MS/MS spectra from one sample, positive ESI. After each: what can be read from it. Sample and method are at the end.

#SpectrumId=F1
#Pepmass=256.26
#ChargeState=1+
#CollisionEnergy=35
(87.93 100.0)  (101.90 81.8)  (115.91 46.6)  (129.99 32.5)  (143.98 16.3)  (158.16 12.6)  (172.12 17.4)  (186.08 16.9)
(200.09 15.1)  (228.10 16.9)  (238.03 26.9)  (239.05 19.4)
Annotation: Ion formula probably C16H34NO+. This spectrum alone may not be enough to confirm it. Elutes at 3572 s.

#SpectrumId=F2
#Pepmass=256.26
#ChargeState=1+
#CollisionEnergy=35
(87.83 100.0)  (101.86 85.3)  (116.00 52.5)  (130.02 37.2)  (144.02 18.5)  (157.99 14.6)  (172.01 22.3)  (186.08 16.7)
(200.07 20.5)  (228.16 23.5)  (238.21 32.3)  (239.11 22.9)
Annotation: Ion formula probably C16H34NO+. This spectrum alone may not be enough to confirm it. Elutes at 3577 s.

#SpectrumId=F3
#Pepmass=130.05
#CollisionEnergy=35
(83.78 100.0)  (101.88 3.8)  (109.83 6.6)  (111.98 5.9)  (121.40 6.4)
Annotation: Ion formula probably C5H8NO3+. This spectrum alone may not be enough to confirm it. Elutes at 3505 s.

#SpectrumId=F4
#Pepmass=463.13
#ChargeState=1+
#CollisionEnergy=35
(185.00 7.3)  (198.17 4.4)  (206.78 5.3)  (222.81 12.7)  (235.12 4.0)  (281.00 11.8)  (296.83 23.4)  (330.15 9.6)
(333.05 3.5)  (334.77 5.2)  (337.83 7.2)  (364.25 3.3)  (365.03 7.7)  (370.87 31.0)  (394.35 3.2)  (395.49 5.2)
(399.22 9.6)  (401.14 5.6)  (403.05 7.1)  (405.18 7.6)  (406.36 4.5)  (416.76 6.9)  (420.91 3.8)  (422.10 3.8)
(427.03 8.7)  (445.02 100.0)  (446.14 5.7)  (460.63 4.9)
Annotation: Ion formula probably C23H22F3N2O3S+. This spectrum alone may not be enough to confirm it. Elutes at 3523 s.

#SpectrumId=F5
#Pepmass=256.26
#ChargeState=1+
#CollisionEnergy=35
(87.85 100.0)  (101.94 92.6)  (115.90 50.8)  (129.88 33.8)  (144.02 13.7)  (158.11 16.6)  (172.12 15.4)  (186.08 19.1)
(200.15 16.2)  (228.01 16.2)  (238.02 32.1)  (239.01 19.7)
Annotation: Ion formula probably C16H34NO+. This spectrum alone may not be enough to confirm it. Elutes at 3568 s.

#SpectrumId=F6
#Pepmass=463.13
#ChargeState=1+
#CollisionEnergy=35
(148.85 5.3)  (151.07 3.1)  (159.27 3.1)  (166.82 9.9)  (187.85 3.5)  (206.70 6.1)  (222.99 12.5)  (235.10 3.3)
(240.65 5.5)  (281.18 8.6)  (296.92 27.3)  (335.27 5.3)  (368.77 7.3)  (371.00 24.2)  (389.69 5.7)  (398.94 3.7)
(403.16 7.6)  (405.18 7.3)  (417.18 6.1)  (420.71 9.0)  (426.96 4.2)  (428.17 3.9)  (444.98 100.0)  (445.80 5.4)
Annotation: Ion formula probably C23H22F3N2O3S+. This spectrum alone may not be enough to confirm it. Elutes at 3519 s.

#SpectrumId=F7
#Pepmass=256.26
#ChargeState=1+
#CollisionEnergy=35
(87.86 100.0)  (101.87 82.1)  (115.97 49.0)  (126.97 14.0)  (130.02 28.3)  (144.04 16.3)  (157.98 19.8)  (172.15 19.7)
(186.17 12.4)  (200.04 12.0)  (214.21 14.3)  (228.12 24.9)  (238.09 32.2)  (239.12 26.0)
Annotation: Ion formula probably C16H34NO+. This spectrum alone may not be enough to confirm it. Elutes at 3567 s.

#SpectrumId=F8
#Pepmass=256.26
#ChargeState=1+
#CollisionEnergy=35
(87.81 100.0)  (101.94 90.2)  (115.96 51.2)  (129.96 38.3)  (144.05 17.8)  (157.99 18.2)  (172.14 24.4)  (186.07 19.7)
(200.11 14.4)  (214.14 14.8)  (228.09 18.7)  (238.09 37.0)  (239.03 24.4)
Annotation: Ion formula probably C16H34NO+. This spectrum alone may not be enough to confirm it. Elutes at 3578 s.

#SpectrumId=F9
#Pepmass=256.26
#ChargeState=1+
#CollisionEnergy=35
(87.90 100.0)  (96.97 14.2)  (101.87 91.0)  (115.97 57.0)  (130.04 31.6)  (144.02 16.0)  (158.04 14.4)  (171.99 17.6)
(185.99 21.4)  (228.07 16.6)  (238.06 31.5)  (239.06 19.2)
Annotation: Ion formula probably C16H34NO+. This spectrum alone may not be enough to confirm it. Elutes at 3575 s.

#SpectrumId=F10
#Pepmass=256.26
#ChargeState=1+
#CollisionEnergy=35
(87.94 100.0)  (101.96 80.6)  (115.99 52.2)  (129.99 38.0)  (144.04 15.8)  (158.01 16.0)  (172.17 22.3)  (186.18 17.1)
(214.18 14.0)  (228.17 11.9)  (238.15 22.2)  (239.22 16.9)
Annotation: Ion formula probably C16H34NO+. This spectrum alone may not be enough to confirm it. Elutes at 3570 s.

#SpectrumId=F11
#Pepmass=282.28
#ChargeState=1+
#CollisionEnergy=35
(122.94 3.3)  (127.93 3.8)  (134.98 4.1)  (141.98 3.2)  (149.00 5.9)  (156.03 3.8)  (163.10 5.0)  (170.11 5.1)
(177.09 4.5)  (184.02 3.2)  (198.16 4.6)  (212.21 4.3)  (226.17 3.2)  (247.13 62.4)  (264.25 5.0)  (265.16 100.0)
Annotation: Ion formula probably C18H36NO+. This spectrum alone may not be enough to confirm it. Elutes at 3653 s.

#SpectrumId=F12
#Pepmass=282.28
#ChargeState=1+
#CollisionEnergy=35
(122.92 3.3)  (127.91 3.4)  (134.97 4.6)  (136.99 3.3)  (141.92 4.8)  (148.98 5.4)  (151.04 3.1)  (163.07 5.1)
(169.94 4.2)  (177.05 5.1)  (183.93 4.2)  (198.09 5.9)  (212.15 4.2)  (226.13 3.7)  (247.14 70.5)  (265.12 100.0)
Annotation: Ion formula probably C18H36NO+. This spectrum alone may not be enough to confirm it. Elutes at 3656 s.

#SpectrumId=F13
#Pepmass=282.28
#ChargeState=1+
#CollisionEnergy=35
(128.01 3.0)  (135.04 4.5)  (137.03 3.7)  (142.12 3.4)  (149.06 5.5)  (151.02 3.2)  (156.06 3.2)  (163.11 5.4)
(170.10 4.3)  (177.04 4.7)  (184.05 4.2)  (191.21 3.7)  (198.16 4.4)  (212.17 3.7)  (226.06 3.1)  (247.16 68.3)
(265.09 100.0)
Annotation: Ion formula probably C18H36NO+. This spectrum alone may not be enough to confirm it. Elutes at 3654 s.

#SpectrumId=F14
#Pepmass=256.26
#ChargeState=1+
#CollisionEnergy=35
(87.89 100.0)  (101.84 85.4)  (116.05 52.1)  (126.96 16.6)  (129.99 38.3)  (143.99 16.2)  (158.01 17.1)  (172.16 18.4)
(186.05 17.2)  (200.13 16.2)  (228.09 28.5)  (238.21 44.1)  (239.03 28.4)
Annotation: Ion formula probably C16H34NO+. This spectrum alone may not be enough to confirm it. Elutes at 3580 s.

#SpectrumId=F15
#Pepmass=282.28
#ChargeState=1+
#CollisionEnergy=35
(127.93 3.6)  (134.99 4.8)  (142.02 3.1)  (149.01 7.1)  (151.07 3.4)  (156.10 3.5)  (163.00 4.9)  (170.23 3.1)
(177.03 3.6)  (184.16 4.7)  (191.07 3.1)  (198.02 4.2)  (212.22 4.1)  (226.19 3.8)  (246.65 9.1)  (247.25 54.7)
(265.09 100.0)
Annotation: Ion formula probably C18H36NO+. This spectrum alone may not be enough to confirm it. Elutes at 3651 s.

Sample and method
Study organism: Solanum lycopersicum
Acquired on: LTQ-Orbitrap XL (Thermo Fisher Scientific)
Run details: organism: Solanum lycopersicum; isolate: KTP001; dev stage: stage 2 fruit; tissue: fruit
Title: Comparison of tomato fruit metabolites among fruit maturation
